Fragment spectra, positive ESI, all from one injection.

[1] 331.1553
97.9919:0.12|148.9869:1.00 C2H6NaO4S+|149.0590:0.15 C9H9O2+|149.1270:0.08|150.9973:0.09|151.1317:0.05|155.1045:0.10 C7H16NaO2+|166.9973:0.10|199.1649:0.12|201.1799:0.14|251.0971:0.08|252.1315:0.12|253.1331:0.13|277.2124:0.09|295.2412:0.08|315.1776:0.03|315.2093:0.12|331.1566:0.17 C14H28NaO5S+ precursor
Best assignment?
Likely formula C14H28O5S ([M+Na]+, ion C14H28NaO5S+). Another ion of the same compound would help confirm this. Estimated probability 0.87. It comes off at 5.5 min.

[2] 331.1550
147.1163:0.18 C11H15+|148.9879:1.00 C2H6NaO4S+|149.0588:0.13 C9H9O2+|150.0582:0.18|150.9924:0.12|159.1137:0.19|178.1241:0.02|199.1682:0.14 C12H23O2+|200.1738:0.24|255.1836:0.21|267.1698:0.16|279.1886:0.16|295.2164:0.22|295.2267:0.17|297.2085:0.17|331.1567:0.29 C14H28NaO5S+ precursor
Best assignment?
Likely formula C14H28O5S ([M+Na]+, ion C14H28NaO5S+). Another ion of the same compound would help confirm this. Estimated probability 0.82. It comes off at 5.5 min.

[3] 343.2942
163.0828:0.13|169.0492:0.14|189.1085:0.16|197.0751:0.07|199.1697:0.15 C12H23O2+|199.1934:0.18|212.9063:0.06|215.8491:0.06|233.2371:0.12|240.2324:1.00 C15H30NO+|240.8830:0.04|241.2364:0.18|341.2773:0.10
Which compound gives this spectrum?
Ion formula probably C19H39N2O3+. Class: Carboxylic acids and derivatives. Estimated probability 0.67. It comes off at 5.5 min.

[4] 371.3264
93.9663:0.02|95.0856:0.03|142.8270:0.02|170.1936:0.02|183.1759:0.05|192.9800:0.02|211.2051:0.02|227.1982:0.07|268.0075:0.02|268.2640:1.00 C17H34NO+|269.2654:0.33|270.2683:0.02|353.1963:0.05|371.3261:0.17 C21H43N2O3+ precursor
Annotation?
Ion formula probably C21H43N2O3+. This scan alone may not settle the call. Estimated probability 0.75. It comes off at 5.6 min.

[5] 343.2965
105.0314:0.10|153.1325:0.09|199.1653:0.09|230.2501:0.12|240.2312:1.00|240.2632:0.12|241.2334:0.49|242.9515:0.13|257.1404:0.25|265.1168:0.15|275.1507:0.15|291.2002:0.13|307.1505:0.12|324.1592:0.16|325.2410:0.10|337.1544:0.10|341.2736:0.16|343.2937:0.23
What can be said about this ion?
Ion formula probably C19H39N2O3+. Much of the strong signal is not assigned to this ion. It comes off at 5.6 min.

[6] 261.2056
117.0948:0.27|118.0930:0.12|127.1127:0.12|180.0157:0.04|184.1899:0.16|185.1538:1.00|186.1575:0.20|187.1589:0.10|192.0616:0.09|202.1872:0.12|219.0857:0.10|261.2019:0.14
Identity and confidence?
Low-mass fragments fit 127.1127 C8H15O+. Tentative formulas, best first: C14H29O4+ (30% of fragment height). It comes off at 5.6 min.

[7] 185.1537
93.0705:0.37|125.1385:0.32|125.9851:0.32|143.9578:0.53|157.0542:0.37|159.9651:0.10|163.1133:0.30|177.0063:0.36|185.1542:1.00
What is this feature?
Composition C11H21O2+; not identified further. This scan alone may not settle the call. It comes off at 5.6 min.

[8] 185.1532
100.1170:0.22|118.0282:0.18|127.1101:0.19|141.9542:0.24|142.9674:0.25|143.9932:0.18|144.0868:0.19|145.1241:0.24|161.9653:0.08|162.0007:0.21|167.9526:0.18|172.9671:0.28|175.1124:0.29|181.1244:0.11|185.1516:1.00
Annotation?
Composition C11H21O2+; not identified further. This scan alone may not settle the call. Much of the strong signal is not assigned to this ion. It comes off at 5.7 min.

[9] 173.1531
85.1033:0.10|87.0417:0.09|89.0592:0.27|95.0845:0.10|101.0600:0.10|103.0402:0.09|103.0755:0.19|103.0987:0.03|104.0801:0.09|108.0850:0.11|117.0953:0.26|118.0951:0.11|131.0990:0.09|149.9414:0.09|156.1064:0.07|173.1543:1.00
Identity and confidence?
Likely formula C10H20O2 ([M+H]+, ion C10H21O2+). It comes off at 5.7 min.

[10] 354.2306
81.0678:0.12|95.0854:0.15 C7H11+|97.0993:0.21|109.1020:0.13 C8H13+|111.1171:0.13 C8H15+|117.0925:0.13|137.1316:0.21 C10H17+|144.0330:0.38|179.1149:0.14|183.1739:0.14 C12H23O+|211.2040:1.00 C14H27O+|212.2025:0.24 C13H26NO+|218.0831:0.21|218.7618:0.16|229.2164:0.48 C14H29O2+|247.2256:0.23 C14H31O3+|247.2557:0.14|354.2338:0.26 C16H36NO5S+ precursor
Identity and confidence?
Ion formula probably C16H36NO5S+. Estimated probability 0.57. It comes off at 5.8 min.

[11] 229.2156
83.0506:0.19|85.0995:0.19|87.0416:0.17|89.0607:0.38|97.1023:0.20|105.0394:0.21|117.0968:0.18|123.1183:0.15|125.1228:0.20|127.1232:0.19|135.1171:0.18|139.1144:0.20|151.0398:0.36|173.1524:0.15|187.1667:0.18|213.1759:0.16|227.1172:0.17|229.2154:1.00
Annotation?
Ion formula probably C14H29O2+. This scan alone may not settle the call. Much of the strong signal is not assigned to this ion. It comes off at 5.8 min.

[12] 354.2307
95.0827:0.21|99.1187:0.07|103.0743:0.08 C5H11O2+|109.1003:0.16 C8H13+|111.1130:0.15|127.1456:0.08|129.0762:0.09|144.0352:0.11|151.1479:0.08 C11H19+|174.1505:0.12|211.2062:1.00 C14H27O+|212.2072:0.30|218.0860:0.08|229.2164:0.84 C14H29O2+|230.2188:0.13|234.0026:0.07|247.2285:0.27 C14H31O3+|297.1772:0.07
What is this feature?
Ion formula probably C16H36NO5S+. Estimated probability 0.57. It comes off at 5.8 min.
Chance of each structure for C16H32O5S [M+NH4]+: 2-tetradecanoyloxyethanesulfonic acid, CCCCCCCCCCCCCC(=O)OCCS(=O)(=O)O: 45% | not listed: 55%

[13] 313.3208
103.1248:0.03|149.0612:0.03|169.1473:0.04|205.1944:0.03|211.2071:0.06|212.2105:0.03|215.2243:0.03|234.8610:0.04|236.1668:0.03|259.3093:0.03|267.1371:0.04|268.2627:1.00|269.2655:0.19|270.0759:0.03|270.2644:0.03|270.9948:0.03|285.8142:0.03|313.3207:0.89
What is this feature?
Mass differences fit C2H7N to 268.2627. Tentative formulas, best first: C19H41N2O+ (39% of fragment height). It comes off at 5.8 min.

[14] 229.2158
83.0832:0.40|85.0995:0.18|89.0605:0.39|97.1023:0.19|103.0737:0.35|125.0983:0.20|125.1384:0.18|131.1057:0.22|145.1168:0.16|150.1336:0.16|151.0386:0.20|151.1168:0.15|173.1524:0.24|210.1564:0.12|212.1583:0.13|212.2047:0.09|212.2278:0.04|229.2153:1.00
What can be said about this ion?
Composition C14H29O2+; not identified further. It comes off at 5.8 min.

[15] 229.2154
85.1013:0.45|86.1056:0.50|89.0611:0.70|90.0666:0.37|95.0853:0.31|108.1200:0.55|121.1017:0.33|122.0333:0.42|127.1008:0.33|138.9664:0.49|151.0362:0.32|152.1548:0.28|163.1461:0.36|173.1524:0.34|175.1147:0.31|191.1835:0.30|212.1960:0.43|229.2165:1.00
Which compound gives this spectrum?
Ion formula probably C14H29O2+. This scan alone may not settle the call. It comes off at 5.8 min.

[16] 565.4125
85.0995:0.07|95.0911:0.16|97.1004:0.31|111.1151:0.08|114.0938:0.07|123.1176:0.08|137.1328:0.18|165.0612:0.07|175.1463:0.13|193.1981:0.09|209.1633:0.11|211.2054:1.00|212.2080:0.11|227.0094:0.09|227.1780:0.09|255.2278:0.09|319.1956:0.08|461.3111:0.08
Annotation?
Low-mass fragments fit 137.1328 C10H17+, 123.1176 C9H15+, 97.1004 C7H13+. It comes off at 5.9 min.

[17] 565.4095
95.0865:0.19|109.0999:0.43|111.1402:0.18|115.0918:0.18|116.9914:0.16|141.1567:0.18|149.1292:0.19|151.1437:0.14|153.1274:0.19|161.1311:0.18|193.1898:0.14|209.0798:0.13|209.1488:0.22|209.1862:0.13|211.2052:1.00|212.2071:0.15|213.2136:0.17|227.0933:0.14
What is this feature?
Ion formula probably C33H57O7+. It comes off at 5.9 min.

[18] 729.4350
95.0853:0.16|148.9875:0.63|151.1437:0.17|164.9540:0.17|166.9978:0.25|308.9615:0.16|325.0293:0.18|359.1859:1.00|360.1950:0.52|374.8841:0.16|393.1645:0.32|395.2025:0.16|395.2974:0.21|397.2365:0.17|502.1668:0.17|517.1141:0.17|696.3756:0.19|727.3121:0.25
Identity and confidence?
Low-mass fragments fit 95.0853 C7H11+. It comes off at 5.9 min.

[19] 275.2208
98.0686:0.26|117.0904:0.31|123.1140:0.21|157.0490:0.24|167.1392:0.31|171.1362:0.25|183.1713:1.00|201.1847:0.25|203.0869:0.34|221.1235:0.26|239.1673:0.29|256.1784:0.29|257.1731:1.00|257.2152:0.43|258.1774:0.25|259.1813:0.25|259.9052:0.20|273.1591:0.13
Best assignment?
Ion formula probably C15H31O4+. Much of the strong signal is not assigned to this ion. It comes off at 5.9 min.

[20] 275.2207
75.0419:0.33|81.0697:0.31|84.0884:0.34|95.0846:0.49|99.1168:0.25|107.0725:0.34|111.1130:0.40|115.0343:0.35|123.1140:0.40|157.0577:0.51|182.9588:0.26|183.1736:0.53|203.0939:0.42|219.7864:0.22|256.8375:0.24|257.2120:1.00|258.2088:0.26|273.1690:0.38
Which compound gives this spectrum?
Lipid MG 12:0 (C15H30O4, [M+H]+); chains and positions are not fixed. Much of the strong signal is not assigned to this ion. It comes off at 6.0 min.

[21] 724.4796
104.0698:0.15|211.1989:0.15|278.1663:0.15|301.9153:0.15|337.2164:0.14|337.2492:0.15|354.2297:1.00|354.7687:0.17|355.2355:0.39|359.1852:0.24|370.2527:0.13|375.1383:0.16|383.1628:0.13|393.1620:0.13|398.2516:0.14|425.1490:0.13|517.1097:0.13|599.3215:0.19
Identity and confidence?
Low-mass fragments fit 104.0698 C4H10NO2+. Tentative formulas, best first: C43H66NO8+ (68% of fragment height). It comes off at 6.0 min.

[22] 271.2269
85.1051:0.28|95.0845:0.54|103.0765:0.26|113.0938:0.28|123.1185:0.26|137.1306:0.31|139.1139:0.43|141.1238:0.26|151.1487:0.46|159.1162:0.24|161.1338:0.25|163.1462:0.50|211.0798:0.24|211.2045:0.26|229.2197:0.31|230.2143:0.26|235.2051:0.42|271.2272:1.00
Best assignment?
Ion formula probably C16H31O3+. Much of the strong signal is not assigned to this ion. It comes off at 6.1 min.

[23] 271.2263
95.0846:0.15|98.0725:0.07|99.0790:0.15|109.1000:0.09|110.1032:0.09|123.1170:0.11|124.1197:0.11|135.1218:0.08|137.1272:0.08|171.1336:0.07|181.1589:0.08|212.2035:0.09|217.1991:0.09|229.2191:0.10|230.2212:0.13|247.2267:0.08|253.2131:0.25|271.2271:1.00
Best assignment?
Ion formula probably C16H31O3+. It comes off at 6.1 min.

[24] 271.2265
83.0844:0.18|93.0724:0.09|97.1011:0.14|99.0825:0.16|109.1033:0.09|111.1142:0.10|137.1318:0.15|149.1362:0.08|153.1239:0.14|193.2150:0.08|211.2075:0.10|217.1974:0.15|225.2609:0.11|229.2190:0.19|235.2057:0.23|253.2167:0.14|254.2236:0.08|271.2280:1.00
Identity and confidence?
Composition C16H31O3+; not identified further. It comes off at 6.1 min.

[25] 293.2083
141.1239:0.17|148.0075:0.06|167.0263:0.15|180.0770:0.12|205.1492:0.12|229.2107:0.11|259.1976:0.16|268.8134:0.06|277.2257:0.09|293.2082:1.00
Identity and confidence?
Composition C16H30NaO3+; not identified further. Another ion of the same compound would help confirm this. It comes off at 6.1 min.

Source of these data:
Study organism: Homo sapiens
MS platform: maXis
Study design: Personal beauty products brought in by volunteers were analysed by LC-MS/MS to catalogue ingredients that later appear on skin. The products were sampled before the study (T0) and when volunteers returned to their normal routine (weeks 7-9). Each run is one product from one volunteer.
Material: personal beauty product
Method: UPLC-Q-TOF maXis positive mode
Project: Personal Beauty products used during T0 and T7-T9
